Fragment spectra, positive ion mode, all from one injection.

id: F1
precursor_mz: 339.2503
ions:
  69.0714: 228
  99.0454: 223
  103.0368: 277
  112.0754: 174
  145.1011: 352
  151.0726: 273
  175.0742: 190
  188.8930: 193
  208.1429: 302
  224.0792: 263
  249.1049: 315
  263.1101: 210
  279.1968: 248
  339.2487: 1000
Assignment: [M+Na]+ of C18H36O4; a weak lead is 9,10-Dihydroxystearic acid, CCCCCCCCC(O)C(O)CCCCCCCC(=O)O or something close to it.

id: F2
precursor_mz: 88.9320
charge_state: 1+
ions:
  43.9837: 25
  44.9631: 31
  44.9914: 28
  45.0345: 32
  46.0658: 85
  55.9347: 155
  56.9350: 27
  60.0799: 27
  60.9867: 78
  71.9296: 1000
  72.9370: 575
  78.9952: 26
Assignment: Reads as inorganic or metal-containing ion. Confidence 0.80.

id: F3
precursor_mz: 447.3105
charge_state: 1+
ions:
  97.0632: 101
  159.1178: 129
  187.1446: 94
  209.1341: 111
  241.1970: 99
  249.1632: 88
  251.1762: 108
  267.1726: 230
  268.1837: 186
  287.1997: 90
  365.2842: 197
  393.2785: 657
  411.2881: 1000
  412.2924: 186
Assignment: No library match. No formula scored well. Mass differences fit 2 H2O to 411.2881, 3 H2O to 393.2785.

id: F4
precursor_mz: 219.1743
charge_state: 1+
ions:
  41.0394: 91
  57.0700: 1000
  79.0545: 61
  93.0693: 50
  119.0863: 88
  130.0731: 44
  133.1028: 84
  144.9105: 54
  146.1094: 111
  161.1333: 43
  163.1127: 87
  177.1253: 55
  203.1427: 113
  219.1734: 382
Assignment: Composition C15H23O+; not identified further. A better scan would help confirm this. Confidence 0.98.
Chance of each structure for C15H22O [M+H]+: C=C1C=C(C(C)(C)C)C(=O)C(C(C)(C)C)=C1 16% | 3,5-Di-tert-butylbenzaldehyde, CC(C)(C)c1cc(C=O)cc(C(C)(C)C)c1 4% | other 80%
Assigned peaks: 219.1734 C15H23O+ precursor | 203.1427 C14H19O+ (loss of CH4) | 161.1333 C12H17+ (loss of C3H6O) | 146.1094 C11H14+• | 119.0863 C9H11+ | 93.0693 C7H9+ | 79.0545 C6H7+ | 57.0700 C4H9+ | 41.0394 C3H5+

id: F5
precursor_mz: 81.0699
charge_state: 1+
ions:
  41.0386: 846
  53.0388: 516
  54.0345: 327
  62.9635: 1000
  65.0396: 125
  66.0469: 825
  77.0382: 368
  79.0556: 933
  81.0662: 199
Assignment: Ion formula probably C6H9+. The call may need more than this one scan.

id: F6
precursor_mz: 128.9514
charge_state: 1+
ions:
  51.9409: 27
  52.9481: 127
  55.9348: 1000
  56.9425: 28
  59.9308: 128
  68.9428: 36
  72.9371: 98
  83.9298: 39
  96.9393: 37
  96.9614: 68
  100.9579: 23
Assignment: Reads as inorganic or metal-containing ion. Confidence 0.80.

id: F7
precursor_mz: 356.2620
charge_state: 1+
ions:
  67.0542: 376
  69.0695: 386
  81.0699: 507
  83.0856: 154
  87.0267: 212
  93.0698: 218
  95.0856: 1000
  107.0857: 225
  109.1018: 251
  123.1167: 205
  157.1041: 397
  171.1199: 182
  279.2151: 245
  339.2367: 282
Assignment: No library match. Formula candidates: C20H38NO2S+, score 0.87. If right, neutral C20H37NO2S, [M+H]+. Under C20H38NO2S+: fragments: 171.1199 C10H19S+, 157.1041 C9H17S+, 123.1167 C9H15+, 109.1018 C8H13+, 107.0857 C8H11+, 95.0856 C7H11+, 93.0698 C7H9+, 87.0267 C4H7S+, 83.0856 C6H11+, 81.0699 C6H9+, 69.0695 C5H9+, 67.0542 C5H7+.

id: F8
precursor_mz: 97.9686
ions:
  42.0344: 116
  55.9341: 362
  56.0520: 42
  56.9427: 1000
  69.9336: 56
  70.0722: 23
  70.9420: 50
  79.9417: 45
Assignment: Reads as inorganic or metal-containing ion. Confidence 0.80.

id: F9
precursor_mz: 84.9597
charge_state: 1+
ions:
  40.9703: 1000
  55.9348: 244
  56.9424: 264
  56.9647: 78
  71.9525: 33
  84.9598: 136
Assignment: Reads as inorganic or metal-containing ion. Confidence 0.80.

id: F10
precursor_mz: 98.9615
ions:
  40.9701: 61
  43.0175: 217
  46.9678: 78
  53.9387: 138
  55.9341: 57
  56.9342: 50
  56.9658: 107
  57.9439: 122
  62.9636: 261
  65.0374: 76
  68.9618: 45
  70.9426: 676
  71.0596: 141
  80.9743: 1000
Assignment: Reads as inorganic or metal-containing ion. Confidence 0.80.

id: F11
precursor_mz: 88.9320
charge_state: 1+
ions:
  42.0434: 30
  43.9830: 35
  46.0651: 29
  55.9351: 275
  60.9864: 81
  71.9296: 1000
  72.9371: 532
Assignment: Reads as inorganic or metal-containing ion. Confidence 0.80.

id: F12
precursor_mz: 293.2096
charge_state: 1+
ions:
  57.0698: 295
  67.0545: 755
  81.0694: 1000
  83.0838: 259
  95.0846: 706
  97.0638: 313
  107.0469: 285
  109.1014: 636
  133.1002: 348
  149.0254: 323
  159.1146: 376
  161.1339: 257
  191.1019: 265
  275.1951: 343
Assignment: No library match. No formula scored well. Low-mass fragments fit 109.1014 C8H13+, 81.0694 C6H9+, 67.0545 C5H7+, 57.0698 C4H9+.

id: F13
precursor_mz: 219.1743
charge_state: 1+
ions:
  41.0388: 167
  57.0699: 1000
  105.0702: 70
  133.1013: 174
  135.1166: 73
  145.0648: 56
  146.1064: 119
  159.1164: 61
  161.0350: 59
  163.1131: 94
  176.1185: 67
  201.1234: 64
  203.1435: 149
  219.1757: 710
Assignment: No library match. Formula candidates: C15H23O+, score 0.88. Under C15H23O+: peaks explained: 203.1435 C14H19O+, 159.1164 C12H15+, 135.1166 C10H15+, 133.1013 C10H13+, 105.0702 C8H9+, 57.0699 C4H9+, 41.0388 C3H5+.

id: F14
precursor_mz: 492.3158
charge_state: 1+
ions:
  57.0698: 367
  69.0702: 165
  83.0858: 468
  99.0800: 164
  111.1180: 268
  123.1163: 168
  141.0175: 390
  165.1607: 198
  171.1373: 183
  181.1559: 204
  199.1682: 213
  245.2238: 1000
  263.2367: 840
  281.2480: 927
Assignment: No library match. No formula scored well. Low-mass fragments fit 123.1163 C9H15+, 99.0800 C6H11O+, 83.0858 C6H11+, 69.0702 C5H9+, 57.0698 C4H9+.

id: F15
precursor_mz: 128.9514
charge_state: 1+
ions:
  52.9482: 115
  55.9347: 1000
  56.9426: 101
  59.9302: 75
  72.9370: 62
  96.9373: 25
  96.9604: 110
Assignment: Reads as inorganic or metal-containing ion. Confidence 0.80.

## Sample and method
Organism or sample type: Homo sapiens
Mass spectrometer: 6545 Q-TOF LC/MS
Study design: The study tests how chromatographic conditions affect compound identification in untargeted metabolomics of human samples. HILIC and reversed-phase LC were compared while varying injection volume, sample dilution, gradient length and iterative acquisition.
Sample: dose: 05 uL injection
Dataset: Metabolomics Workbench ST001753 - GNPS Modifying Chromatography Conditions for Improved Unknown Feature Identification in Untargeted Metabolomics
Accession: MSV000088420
